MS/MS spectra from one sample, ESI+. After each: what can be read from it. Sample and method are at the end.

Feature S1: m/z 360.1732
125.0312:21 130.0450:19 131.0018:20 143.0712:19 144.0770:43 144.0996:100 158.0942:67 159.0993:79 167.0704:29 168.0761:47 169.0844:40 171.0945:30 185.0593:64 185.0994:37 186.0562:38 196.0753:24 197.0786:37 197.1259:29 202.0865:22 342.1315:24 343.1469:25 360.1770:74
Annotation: Ion C18H23N4O4+, likely [M+H]+ of C18H22N4O4; structure open. Likely class: Carboxylic acids and derivatives. What was isolated is the M+1 isotope of that ion. Elutes at 3.9 min.

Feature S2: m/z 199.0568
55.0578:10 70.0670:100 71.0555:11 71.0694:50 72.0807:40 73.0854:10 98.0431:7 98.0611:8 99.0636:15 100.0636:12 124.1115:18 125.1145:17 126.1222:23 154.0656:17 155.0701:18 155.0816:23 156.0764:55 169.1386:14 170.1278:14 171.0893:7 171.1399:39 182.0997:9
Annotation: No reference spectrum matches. No confident formula. Elutes at 3.9 min.

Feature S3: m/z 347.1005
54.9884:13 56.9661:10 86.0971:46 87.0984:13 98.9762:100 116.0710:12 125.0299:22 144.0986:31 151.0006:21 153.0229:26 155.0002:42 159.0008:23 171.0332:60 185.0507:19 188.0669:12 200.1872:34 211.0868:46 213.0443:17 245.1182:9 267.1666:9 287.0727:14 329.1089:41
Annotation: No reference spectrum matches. No confident formula. By mass alone: 116.0710 C5H10NO2+, 86.0971 C5H12N+. Possible markers: 86.0971 (leucine or isoleucine immonium). Elutes at 3.9 min.

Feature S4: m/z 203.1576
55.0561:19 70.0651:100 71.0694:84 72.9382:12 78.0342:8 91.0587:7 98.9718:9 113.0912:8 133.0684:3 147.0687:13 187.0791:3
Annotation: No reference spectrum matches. No confident formula. By mass alone: 70.0651 C4H8N+. Possible markers: 70.0651 (proline immonium). Elutes at 3.9 min.

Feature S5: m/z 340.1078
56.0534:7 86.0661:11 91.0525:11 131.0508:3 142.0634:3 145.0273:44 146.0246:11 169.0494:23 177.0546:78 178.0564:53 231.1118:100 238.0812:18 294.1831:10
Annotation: Ion formula probably C16H19O8+. What was isolated is the M+1 isotope of that ion. Elutes at 3.9 min.

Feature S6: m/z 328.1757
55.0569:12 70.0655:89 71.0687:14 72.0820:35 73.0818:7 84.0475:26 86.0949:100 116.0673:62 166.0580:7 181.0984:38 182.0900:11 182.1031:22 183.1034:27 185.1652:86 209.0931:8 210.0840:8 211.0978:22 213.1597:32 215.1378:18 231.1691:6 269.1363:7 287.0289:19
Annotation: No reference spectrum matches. No confident formula. By mass alone: 72.0820 C4H10N+, 70.0655 C4H8N+. Possible markers: 70.0655 (proline immonium). Elutes at 3.9 min.

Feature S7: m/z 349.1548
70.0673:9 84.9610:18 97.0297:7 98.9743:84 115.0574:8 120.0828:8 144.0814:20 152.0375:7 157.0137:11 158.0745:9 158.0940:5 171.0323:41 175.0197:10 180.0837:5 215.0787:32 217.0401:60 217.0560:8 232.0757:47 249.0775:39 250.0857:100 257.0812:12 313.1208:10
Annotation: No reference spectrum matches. No confident formula. By mass alone: 144.0814 C10H10N+, 97.0297 C5H5O2+. Elutes at 3.9 min.

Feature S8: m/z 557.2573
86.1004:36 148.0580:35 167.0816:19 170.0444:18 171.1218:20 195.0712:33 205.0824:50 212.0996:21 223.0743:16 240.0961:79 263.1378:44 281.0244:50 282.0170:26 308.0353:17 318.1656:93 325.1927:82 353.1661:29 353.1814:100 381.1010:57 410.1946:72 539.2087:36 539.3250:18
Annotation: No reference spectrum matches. No confident formula. Elutes at 3.9 min.

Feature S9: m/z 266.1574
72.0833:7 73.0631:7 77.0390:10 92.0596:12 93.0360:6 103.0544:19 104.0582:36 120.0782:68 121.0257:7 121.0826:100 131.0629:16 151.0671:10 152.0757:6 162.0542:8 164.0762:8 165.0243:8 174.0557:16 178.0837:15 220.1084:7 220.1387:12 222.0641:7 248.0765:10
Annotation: Ion formula C14H21N2O3+; adduct and structure open. What was isolated is the M+1 isotope of that ion. Elutes at 4.0 min.

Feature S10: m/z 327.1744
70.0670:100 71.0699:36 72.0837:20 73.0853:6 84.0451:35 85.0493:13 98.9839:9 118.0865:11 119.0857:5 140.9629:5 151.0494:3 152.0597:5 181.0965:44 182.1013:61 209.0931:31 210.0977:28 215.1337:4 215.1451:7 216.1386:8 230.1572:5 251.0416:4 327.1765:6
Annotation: Ion formula probably C15H24N3O5+. What was isolated is the M+1 isotope of that ion. Elutes at 4.0 min.

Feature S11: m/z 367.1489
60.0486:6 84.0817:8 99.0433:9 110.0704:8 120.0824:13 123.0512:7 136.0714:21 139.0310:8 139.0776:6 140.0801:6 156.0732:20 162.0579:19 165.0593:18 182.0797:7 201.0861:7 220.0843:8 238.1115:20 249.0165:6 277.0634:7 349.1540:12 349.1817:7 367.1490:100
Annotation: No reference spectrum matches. No confident formula. By mass alone: 84.0817 C5H10N+. Possible markers: 84.0817 (lysine or pipecolate immonium). Elutes at 4.0 min.

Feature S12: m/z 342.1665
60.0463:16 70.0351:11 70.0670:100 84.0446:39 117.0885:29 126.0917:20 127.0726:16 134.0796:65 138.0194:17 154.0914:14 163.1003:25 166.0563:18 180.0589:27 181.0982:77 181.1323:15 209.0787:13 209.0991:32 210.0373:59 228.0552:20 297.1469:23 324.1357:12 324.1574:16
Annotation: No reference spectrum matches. No confident formula. Mass differences fit H2O to 324.1574, CH3NO to 297.1469. By mass alone: 84.0446 C4H6NO+. Possible markers: 84.0446 (glutamate or glutamine fragment). Elutes at 4.1 min.

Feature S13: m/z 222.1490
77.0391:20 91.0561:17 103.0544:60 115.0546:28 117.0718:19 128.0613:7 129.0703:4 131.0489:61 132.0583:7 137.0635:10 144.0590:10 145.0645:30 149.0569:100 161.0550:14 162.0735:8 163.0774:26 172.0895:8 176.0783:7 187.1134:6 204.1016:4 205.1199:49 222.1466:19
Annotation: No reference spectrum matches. No confident formula. By mass alone: 103.0544 C8H7+, 77.0391 C6H5+. Elutes at 4.1 min.

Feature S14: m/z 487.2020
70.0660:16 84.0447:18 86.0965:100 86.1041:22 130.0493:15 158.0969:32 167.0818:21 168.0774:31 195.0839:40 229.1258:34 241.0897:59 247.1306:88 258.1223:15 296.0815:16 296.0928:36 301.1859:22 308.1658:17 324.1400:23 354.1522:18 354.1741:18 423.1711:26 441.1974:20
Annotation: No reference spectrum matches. No confident formula. Mass differences fit CH2O2 to 441.1974. By mass alone: 158.0969 C11H12N+, 86.0965 C5H12N+, 84.0447 C4H6NO+, 70.0660 C4H8N+. Possible markers: 86.0965 (leucine or isoleucine immonium), 84.0447 (glutamate or glutamine fragment), 70.0660 (proline immonium). Elutes at 4.1 min.

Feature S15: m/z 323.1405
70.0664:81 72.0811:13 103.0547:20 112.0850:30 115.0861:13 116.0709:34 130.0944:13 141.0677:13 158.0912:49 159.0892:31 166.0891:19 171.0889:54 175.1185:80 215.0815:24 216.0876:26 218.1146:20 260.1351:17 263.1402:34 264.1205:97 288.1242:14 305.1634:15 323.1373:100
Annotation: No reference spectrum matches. No confident formula. By mass alone: 116.0709 C5H10NO2+, 115.0861 C5H11N2O+, 103.0547 C8H7+, 72.0811 C4H10N+, 70.0664 C4H8N+. Possible markers: 70.0664 (proline immonium). Elutes at 4.1 min.

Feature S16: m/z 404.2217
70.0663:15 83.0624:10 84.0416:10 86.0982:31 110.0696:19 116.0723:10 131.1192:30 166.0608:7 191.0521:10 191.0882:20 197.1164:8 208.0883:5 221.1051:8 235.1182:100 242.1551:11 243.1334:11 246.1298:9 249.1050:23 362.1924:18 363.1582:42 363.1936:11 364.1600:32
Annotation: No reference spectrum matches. No confident formula. By mass alone: 131.1192 C6H15N2O+, 70.0663 C4H8N+. Possible markers: 70.0663 (proline immonium). Elutes at 4.1 min.

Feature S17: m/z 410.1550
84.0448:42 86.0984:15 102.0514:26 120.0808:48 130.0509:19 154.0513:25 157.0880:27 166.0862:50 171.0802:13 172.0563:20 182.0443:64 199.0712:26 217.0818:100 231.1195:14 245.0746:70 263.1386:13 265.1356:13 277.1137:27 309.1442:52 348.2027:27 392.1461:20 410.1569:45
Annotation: Ion C18H24N3O8+, likely [M+H]+ of C18H23N3O8; structure open. Elutes at 4.1 min.
Peaks:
- 410.1569: C18H24N3O8+ precursor
- 392.1461: C18H22N3O7+
- 309.1442: C15H21N2O5+
- 265.1356: C17H17N2O+
- 263.1386: C14H19N2O3+
- 217.0818: C8H13N2O5+
- 199.0712: C8H11N2O4+
- 182.0443: C8H8NO4+
- 171.0802: C12H11O+
- 166.0862: C9H12NO2+
- 157.0880: C11H11N+•
- 130.0509: C5H8NO3+
- 120.0808: C8H10N+
- 84.0448: C4H6NO+
Candidates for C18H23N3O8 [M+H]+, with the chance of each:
- Glu-Asp-Phe, NC(CCC(=O)O)C(=O)NC(CC(=O)O)C(=O)NC(Cc1ccccc1)C(=O)O, p=15%
- Asp-Glu-Phe, NC(CC(=O)O)C(=O)NC(CCC(=O)O)C(=O)NC(Cc1ccccc1)C(=O)O, p=12%
- CC(N)C(=O)NC(CC(C(=O)O)C(=O)O)C(=O)NC(Cc1ccccc1)C(=O)O (in silico), p=3%
- none of these, p=70%

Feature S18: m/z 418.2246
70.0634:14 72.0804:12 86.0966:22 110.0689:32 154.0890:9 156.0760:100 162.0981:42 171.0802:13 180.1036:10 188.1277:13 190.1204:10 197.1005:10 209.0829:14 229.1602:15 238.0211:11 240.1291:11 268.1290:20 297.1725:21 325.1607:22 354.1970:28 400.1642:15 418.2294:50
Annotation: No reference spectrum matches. No confident formula. By mass alone: 86.0966 C5H12N+, 72.0804 C4H10N+. Possible markers: 86.0966 (leucine or isoleucine immonium). Elutes at 4.1 min.

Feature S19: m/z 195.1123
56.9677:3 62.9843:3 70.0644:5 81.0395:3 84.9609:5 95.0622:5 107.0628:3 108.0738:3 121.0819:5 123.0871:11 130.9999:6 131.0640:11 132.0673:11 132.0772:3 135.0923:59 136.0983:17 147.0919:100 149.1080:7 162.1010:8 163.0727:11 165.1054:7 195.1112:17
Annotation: Ion formula probably C10H15N2O2+. The call may need more than this one scan. Elutes at 4.2 min.
Peaks:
- 195.1112: C10H15N2O2+ precursor
- 149.1080: C9H13N2+
- 147.0919: C9H11N2+
- 135.0923: C8H11N2+
- 132.0673: C8H8N2+•
- 70.0644: C4H8N+

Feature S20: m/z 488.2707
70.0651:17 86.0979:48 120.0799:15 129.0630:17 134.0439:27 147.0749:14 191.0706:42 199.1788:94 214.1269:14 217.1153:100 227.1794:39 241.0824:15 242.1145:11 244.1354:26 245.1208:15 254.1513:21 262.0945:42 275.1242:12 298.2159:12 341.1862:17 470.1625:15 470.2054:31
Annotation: Ion formula probably C21H38N5O8+. The call may need more than this one scan. Elutes at 4.2 min.
Peaks:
- 341.1862: C20H25N2O3+
- 275.1242: C11H19N2O6+
- 262.0945: C11H12N5O3+
- 254.1513: C12H20N3O3+
- 245.1208: C18H15N+•
- 242.1145: C10H16N3O4+
- 241.0824: C10H13N2O5+
- 227.1794: C17H23+
- 191.0706: C11H11O3+
- 120.0799: C8H10N+
- 70.0651: C4H8N+

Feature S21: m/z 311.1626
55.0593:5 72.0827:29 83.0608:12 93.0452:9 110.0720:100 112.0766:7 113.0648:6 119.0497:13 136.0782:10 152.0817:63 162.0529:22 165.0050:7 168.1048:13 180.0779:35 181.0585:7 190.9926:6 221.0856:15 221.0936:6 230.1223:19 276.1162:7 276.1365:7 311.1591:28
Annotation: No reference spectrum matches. No confident formula. By mass alone: 112.0766 C6H10NO+, 83.0608 C4H7N2+. Elutes at 4.2 min.

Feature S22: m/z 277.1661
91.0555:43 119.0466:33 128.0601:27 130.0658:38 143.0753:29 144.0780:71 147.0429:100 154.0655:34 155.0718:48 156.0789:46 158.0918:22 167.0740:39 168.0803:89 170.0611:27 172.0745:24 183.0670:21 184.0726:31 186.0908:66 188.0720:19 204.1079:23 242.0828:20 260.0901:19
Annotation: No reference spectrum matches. Tentative formulas, best first: C14H21N4O2+, score 0.16. By mass alone: 130.0658 C9H8N+. Possible markers: 130.0658 (indole methylene). Elutes at 4.3 min.

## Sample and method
Source given for the study: vinegar
Mass spectrometer: Agilent 5977B,  TripleTOF5600
Material: commercial vinegar
Title: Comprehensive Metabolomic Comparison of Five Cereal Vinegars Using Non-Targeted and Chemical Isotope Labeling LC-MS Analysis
Keywords: GC-MS, LC-MS
Accession: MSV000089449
